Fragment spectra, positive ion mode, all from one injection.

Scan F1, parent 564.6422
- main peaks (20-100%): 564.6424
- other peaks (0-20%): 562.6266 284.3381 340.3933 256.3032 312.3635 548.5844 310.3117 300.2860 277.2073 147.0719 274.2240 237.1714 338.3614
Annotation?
Tentative composition C39H82N+. This scan alone may not settle the call. RT = 454 s

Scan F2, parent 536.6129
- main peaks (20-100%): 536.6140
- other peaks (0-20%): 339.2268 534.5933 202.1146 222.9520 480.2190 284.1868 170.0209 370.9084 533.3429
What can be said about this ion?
Tentative composition C37H78N+. This scan alone may not settle the call. RT = 394 s

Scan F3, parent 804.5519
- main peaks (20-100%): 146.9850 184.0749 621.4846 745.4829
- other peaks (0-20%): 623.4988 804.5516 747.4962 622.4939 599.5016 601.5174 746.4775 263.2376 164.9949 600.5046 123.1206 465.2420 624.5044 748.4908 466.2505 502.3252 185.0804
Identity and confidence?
Tentatively the lipid PC 36:4 (C44H80NO8P, [M+Na]+). Estimated probability 0.60. RT = 482 s.
Assigned peaks: m/z 146.9850 C4H4O4P+ | m/z 600.5046 C38H66NO4+ | m/z 622.4939 C35H70NNaO4P+ | m/z 745.4829 C41H71NaO8P+ (loss of C3H9N) | m/z 746.4775 C40H70NNaO8P+ (loss of C4H10) | m/z 747.4962 C41H73NaO8P+ (loss of C3H7N) | m/z 804.5516 precursor

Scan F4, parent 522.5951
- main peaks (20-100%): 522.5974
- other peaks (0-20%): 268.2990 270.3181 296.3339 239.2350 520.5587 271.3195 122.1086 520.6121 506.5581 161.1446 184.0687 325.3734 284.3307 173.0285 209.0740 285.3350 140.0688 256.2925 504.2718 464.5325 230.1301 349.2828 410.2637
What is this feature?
Tentative composition C36H76N+. RT = 479 s

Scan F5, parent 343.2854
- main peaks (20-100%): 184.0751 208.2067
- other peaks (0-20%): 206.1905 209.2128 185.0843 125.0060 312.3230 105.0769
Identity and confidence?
Ranked ion formulas (unconfirmed): C21H35N4+, score 0.11. RT = 469 s

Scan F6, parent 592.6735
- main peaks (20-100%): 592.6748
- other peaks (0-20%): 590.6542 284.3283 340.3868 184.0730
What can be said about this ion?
The ion is C41H86N+. This scan alone may not settle the call. RT = 459 s

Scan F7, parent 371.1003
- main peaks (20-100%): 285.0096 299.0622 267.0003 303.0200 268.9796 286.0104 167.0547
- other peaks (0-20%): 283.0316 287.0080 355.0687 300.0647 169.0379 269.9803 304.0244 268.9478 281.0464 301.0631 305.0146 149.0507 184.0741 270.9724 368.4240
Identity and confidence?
Likely siloxane background ion. Estimated probability 0.95. RT = 463 s

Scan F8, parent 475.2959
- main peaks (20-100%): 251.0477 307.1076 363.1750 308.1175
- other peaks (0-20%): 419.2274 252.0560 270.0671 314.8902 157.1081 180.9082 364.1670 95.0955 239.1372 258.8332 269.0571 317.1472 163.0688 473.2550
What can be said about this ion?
C28H44O4P+; most likely C28H43O4P as [M+H]+. No structure assigned. Class: Organic phosphoric acids and derivatives. Estimated probability 0.85. RT = 422 s.
Chance of each structure for C28H43O4P [M+H]+: bis(2,4-ditert-butylphenyl) hydrogen phosphate, CC(C)(C)c1ccc(OP(=O)(O)Oc2ccc(C(C)(C)C)cc2C(C)(C)C)c(C(C)(C)C)c1, p=0.30 | bis(2,6-ditert-butylphenyl) hydrogen phosphate, CC(C)(C)c1cccc(C(C)(C)C)c1OP(=O)(O)Oc1c(C(C)(C)C)cccc1C(C)(C)C, p=0.07 | CC(C)(C)CC(C)(C)c1ccc(OP(=O)(O)Oc2ccc(C(C)(C)CC(C)(C)C)cc2)cc1, p=0.04 | bis(3,5-ditert-butylphenyl) hydrogen phosphate, CC(C)(C)c1cc(OP(=O)(O)Oc2cc(C(C)(C)C)cc(C(C)(C)C)c2)cc(C(C)(C)C)c1, p=0.03 | none of these, p=0.56
Assigned peaks: m/z 251.0477 C12H12O4P+ | m/z 308.1175 C16H21O4P+• | m/z 363.1750 C20H28O4P+

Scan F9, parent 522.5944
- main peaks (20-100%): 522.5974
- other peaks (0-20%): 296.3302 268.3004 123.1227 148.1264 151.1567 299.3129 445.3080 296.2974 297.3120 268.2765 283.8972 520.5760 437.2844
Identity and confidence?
Tentative composition C36H76N+. This scan alone may not settle the call. RT = 455 s

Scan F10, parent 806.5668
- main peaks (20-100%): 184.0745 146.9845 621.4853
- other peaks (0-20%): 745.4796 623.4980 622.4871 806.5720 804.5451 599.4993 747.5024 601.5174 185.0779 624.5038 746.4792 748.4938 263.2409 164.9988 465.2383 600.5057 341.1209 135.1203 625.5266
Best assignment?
C46H81NO8P+; most likely C46H80NO8P as [M+H]+. No structure assigned. Class: Glycerophospholipids. This scan alone may not settle the call. Estimated probability 0.87. RT = 478 s.
Assigned peaks: m/z 146.9845 C4H4O4P+ | m/z 184.0745 C5H15NO4P+ | m/z 621.4853 C34H70O7P+ | m/z 747.5024 C43H72O8P+ (loss of C3H9N) | m/z 748.4938 C42H71NO8P+ (loss of C4H10) | m/z 806.5720 precursor

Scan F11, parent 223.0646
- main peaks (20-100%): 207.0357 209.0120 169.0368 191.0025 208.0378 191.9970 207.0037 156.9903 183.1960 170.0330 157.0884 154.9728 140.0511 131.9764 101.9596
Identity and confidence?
Likely metal adduct ion. Estimated probability 0.67. RT = 341 s

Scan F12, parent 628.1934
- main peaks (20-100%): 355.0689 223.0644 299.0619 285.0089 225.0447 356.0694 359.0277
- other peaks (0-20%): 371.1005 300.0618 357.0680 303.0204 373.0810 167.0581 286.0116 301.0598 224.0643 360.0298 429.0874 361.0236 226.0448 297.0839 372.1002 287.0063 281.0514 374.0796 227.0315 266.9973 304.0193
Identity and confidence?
Likely siloxane background ion. Estimated probability 0.95. RT = 492 s

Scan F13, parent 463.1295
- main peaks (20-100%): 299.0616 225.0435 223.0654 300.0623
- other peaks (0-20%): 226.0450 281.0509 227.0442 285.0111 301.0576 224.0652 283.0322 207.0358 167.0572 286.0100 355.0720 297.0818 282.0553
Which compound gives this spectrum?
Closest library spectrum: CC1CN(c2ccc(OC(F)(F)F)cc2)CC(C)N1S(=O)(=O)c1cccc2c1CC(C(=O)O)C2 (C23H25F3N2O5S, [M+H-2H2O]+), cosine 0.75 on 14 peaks; too weak to name it. RT = 427 s

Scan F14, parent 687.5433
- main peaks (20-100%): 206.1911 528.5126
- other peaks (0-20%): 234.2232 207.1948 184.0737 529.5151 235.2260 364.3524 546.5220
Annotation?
Likely the lipid PE-Cer 36:2;O2 (C38H75N2O6P, [M+H]+). Estimated probability 0.82. RT = 486 s.
Assigned peaks: m/z 184.0737 C5H15NO4P+ | m/z 206.1911 C14H24N+ | m/z 234.2232 C16H28N+

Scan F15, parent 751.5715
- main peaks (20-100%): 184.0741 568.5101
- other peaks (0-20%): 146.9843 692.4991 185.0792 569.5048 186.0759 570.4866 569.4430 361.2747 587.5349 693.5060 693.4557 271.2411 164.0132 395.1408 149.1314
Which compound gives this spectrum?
C43H80N2O6P+; most likely C43H79N2O6P as [M+H]+. No structure assigned. Class: Sphingolipids. Estimated probability 0.81. RT = 460 s.
Assigned peaks: m/z 146.9843 C4H4O4P+ | m/z 184.0741 C5H15NO4P+ | m/z 361.2747 C23H37O3+ | m/z 568.5101 C38H66NO2+ | m/z 569.4430 C32H62N2O4P+

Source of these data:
Instrument: impact
Run type: blank
Data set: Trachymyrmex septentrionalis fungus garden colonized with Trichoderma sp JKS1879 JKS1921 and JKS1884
